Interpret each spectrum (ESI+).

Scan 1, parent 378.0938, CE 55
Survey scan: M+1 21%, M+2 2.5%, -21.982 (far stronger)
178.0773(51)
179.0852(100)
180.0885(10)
Ion C19H17NNaO6+, likely [M+Na]+ of C19H17NO6; structure open. This ion alone may not settle the call. Eluted at 464 s.
Annotated peaks: 178.0773: C14H10+•; 179.0852: C14H11+

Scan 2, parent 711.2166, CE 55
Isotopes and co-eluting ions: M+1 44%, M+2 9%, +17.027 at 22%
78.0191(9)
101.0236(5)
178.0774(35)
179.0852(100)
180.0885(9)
Ion C38H35N2O12+, likely [2M+H]+ of C19H17NO6; structure open. Likely class: Fluorenes. This ion alone may not settle the call. Eluted at 458 s.
Annotated peaks: 78.0191: CH4NO3+; 101.0236: C4H5O3+; 178.0774: C14H10+•; 179.0852: C14H11+

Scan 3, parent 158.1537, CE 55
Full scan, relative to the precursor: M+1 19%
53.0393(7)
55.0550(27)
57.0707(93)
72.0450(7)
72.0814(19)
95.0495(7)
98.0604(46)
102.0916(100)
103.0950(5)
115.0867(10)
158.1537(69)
Ion C9H20NO+, likely [M+H]+ of C9H19NO; structure open. Eluted at 461 s.
Annotated peaks: 53.0393: C4H5+; 55.0550: C4H7+; 57.0707: C4H9+; 72.0450: C3H6NO+; 72.0814: C4H10N+; 102.0916: C5H12NO+; 158.1537: C9H20NO+ (precursor)
Structure candidates for C9H19NO [M+H]+, most likely first: N,N-dibutylformamide, CCCCN(C=O)CCCC: 0.30; other: 0.70

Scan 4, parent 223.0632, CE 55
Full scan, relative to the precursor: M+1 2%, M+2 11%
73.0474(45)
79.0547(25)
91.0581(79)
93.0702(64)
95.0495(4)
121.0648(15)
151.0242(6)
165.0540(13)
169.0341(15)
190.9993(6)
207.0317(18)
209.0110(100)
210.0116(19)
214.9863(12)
Fragments with one fitting formula: 121.0648 C8H9O+, 93.0702 C7H9+, 79.0547 C6H7+. Eluted at 454 s.

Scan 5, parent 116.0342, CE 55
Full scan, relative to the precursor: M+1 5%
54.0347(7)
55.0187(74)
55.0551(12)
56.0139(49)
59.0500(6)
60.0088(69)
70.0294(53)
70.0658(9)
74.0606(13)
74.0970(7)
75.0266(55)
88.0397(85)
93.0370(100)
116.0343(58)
Ion C4H6NO3+, likely [M+H]+ of C4H5NO3; structure open. Eluted at 456 s.
Annotated peaks: 54.0347: C3H4N+; 55.0187: C3H3O+; 56.0139: C2H2NO+; 60.0088: CH2NO2+; 70.0294: C3H4NO+; 88.0397: C3H6NO2+; 116.0343: C4H6NO3+ (precursor)
Structure candidates for C4H5NO3 [M+H]+, most likely first: N-Hydroxysuccinimide, O=C1CCC(=O)N1O: 0.16; 5-hydroxyiminooxolan-2-one, O=C1CCC(=NO)O1: 0.03; other: 0.81

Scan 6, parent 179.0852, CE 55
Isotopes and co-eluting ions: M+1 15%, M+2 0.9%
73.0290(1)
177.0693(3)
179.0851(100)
The ion is C14H11+. May be an in-source fragment. Eluted at 454 s.

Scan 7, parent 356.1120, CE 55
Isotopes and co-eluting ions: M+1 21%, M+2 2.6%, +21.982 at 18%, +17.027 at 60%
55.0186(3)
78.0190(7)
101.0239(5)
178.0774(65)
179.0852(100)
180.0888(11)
Tentative composition C19H18NO6+. Likely class: Fluorenes. Eluted at 463 s.
Annotated peaks: 78.0190: CH4NO3+; 101.0239: C4H5O3+; 178.0774: C14H10+•; 179.0852: C14H11+

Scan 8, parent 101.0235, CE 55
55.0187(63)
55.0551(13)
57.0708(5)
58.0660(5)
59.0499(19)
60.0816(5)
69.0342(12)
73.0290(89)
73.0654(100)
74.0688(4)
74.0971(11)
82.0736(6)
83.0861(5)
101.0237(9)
The ion is C4H5O3+. May be an in-source fragment. Eluted at 459 s.

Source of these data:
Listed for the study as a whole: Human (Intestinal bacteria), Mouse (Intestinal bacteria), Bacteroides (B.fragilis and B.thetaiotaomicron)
MS platform: Thermo Q-Exactive HF
Treatment: 13C-labelled inulin tracer
Time: 24 h
Method: Fmoc-derivatization-LC-HRMS
Material: microbial cells
Sample metadata: sample source: mouse feces
Title: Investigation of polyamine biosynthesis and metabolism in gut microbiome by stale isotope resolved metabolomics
